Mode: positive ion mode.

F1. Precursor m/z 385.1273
250.073; 999
136.061; 435 C5H6N5+ protonated adenine
134.027; 281 C4H8NO2S+ (piece *SCCC(N)C(=O)O)
109.994; 126 C4H2N2S+•
196.776; 103
172.969; 65
131.129; 56 C5H15N4+
119.008; 56 C2H3N2O4+
202.133; 56 C12H16N3+
158.016; 52
Assignment: Likely S-adenosylhomocysteine, Nc1ncnc2c1ncn2C1OC(CSCCC(N)C(=O)O)C(O)C1O (C14H20N6O5S, [M+H]+). (p = 0.75). It comes off at 11.0 min.
Chance of each structure for C14H20N6O5S [M+H]+: S-adenosylhomocysteine, Nc1ncnc2c1ncn2C1OC(CSCCC(N)C(=O)O)C(O)C1O 0.75; none of these 0.25

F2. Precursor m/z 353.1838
239.105; 999 C16H15O2+
196.766; 126
109.992; 121
299.017; 42
129.158; 40
109.016; 37
200.929; 37
89.950; 36
Assignment: Best ion formula, uncertain: C21H25N2O3+. (p = 0.77). It comes off at 8.2 min.

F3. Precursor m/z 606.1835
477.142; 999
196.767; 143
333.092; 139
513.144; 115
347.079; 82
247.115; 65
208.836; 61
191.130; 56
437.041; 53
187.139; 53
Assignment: Neutral losses: C5H7NO3 to 477.142. Tentative formulas, best first: C32H29N3NaO8+ (score 0.13, explains 72%). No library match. It comes off at 9.7 min.

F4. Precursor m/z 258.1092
104.106; 999 C5H14NO+
196.775; 156
109.996; 133
110.969; 66
161.141; 61
106.976; 60
148.977; 57
Assignment: Best ion formula, uncertain: C8H21NO6P+. (p = 0.75). It comes off at 13.8 min.

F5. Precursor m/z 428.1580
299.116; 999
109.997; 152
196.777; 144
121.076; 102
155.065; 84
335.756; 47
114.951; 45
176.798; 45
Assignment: Neutral losses: C5H7NO3 to 299.116. Small ions: 121.076 C7H9N2+. Formula: undetermined. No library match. It comes off at 14.9 min.

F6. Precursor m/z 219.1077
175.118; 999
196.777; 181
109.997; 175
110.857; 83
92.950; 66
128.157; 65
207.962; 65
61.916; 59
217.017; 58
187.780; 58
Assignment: Neutral losses: CO2 to 175.118. Tentative formulas, best first: C7H15N4O4+ (score 0.08, explains 33%). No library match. It comes off at 25.1 min.

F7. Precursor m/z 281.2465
245.225; 999 C18H29+
196.778; 163
109.988; 155
189.162; 74
221.224; 66 C16H29+
161.132; 66
128.985; 66
81.116; 63
95.928; 62
164.121; 61
Assignment: Ion C18H33O2+, likely [M+H]+ of C18H32O2; structure open. (p = 0.86). It comes off at 2.9 min.
Chance of each structure: rosaprostol, CCCCCCC1CCC(O)C1CCCCCCC(=O)O as [M+H-H2O]+ 0.15; 13-hexyl-1-oxacyclotridec-10-en-2-one, CCCCCCC1CC=CCCCCCCCC(=O)O1 as [M+H]+ 0.08; 12-heptyl-1-oxacyclododec-10-en-2-one, CCCCCCCC1C=CCCCCCCCC(=O)O1 as [M+H]+ 0.05; none of these 0.72

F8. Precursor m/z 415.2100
119.085; 999 C9H11+
295.116; 563 C15H19O6+
133.064; 314 C9H9O+
277.106; 177 C15H17O5+
247.097; 134 C14H15O4+
196.775; 128
109.988; 127
251.145; 75
259.099; 74
279.122; 73 C15H19O5+
Assignment: Ion C24H31O6+, likely [M+H]+ of C24H30O6; structure open. (p = 0.72). It comes off at 3.1 min.

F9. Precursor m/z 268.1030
136.061; 999 C5H6N5+
109.992; 165
196.773; 130
66.090; 52
184.899; 52
118.959; 48
68.043; 48
203.060; 46
90.038; 46
206.964; 46
Assignment: Ion C10H14N5O4+, likely [M+H]+ of C10H13N5O4; structure open. (p = 0.77). It comes off at 7.1 min.
Chance of each structure for C10H13N5O4 [M+H]+: Adenosine, Nc1ncnc2c1ncn2C1OC(CO)C(O)C1O 0.15; 2-(hydroxymethyl)-5-(2-imino-1H-purin-9-yl)oxolane-3,4-diol, N=c1nc2c(c[nH]1)ncn2C1OC(CO)C(O)C1O 0.06; none of these 0.79

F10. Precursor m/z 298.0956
136.061; 999 C5H6N5+
109.989; 193 CH4NO3S+
196.774; 161
144.978; 65
122.119; 59
251.072; 57
81.013; 57
Assignment: Ion C11H16N5O3S+, likely [M+H]+ of C11H15N5O3S; structure open. (p = 0.71). It comes off at 4.8 min.
Chance of each structure for C11H15N5O3S [M+H]+: 5'-methylthioadenosine, CSCC1OC(n2cnc3c(N)ncnc32)C(O)C1O 0.35; none of these 0.65

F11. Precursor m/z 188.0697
146.059; 999 C9H8NO+
109.993; 124
144.081; 86 C10H10N+
75.988; 52
72.002; 40
Assignment: Best ion formula, uncertain: C11H10NO2+. (p = 0.89). It comes off at 9.0 min.

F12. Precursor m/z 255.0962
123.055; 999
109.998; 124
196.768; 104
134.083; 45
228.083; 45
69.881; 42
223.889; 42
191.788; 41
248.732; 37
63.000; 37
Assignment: Neutral losses: C5H8O4 to 123.055. Tentative formulas, best first: C11H15N2O5+ (score 0.17, explains 35%). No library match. It comes off at 26.6 min.

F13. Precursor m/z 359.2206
257.152; 999 C17H21O2+
326.186; 748 C21H26O3+•
201.090; 726 C13H13O2+
299.200; 379 C20H27O2+
298.190; 233 C20H26O2+•
196.775; 168
109.987; 153
243.135; 75 C16H19O2+
303.154; 74
307.116; 65
Assignment: Ion C22H31O4+, likely [M+H]+ of C22H30O4; structure open. (p = 0.90). It comes off at 2.9 min.
Chance of each structure for C22H30O4 [M+H]+: CCCC(CC(=O)O)c1c2c(cc3c1OC(C)C(C)C3)C=CC(C)(C)O2 (in silico) 0.05; CC(=O)OC1CC(C)(C)C2CC(=O)c3cc(C(C)C)c(O)cc3C2(C)C1 0.05; COC(=O)C1(C)CCCC2(C)c3ccc(C(C)C)c(OC)c3C(=O)CC12 0.05; none of these 0.85

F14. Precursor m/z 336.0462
124.039; 999 C6H6NO2+
123.055; 328
109.995; 145
196.772; 113
224.906; 48
103.959; 48
Assignment: Tentatively nicotinate mononucleotide, O=C([O-])c1ccc[n+](C2OC(COP(=O)(O)O)C(O)C2O)c1 (C11H14NO9P, [M+H]+). (p = 0.59). It comes off at 12.8 min.
Chance of each structure for C11H14NO9P [M+H]+: nicotinate mononucleotide, O=C([O-])c1ccc[n+](C2OC(COP(=O)(O)O)C(O)C2O)c1 0.59; none of these 0.41

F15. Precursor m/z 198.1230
154.133; 999 C8H16N3+
109.994; 139
54.039; 56
135.919; 54
66.903; 52
180.882; 46
Assignment: Ion C9H16N3O2+, likely [M+H]+ of C9H15N3O2; structure open. (p = 0.77). It comes off at 10.0 min.

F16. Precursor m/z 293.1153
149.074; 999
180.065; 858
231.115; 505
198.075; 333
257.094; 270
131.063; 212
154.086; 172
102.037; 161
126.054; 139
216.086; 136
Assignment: Neutral losses: 2 H2O to 257.094, C6H10O5 to 131.063. Tentative formulas, best first: C11H21N2O5S+ (score 0.23, explains 86%). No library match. It comes off at 4.5 min.

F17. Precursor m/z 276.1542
213.123; 999 C10H17N2O3+
196.774; 171
109.996; 143
155.897; 65
231.113; 58
124.122; 55
Assignment: Best ion formula, uncertain: C11H22N3O5+. (p = 0.51). It comes off at 14.4 min.
Chance of each structure for C11H21N3O5 [M+H]+: NC(CCCCNC(=O)CCC(N)C(=O)O)C(=O)O 0.12; none of these 0.88

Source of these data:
Organism: Schizosaccharomyces pombe
Mass spectrometer: LTQ Orbitrap Classic (Thermo Scientific)
This injection: material: cell extract
Study: MetaboLights MTBLS316 - GNPS Specific biomarkers for stochastic division patterns and starvation-induced quiescence under limited glucose levels in fission yeast
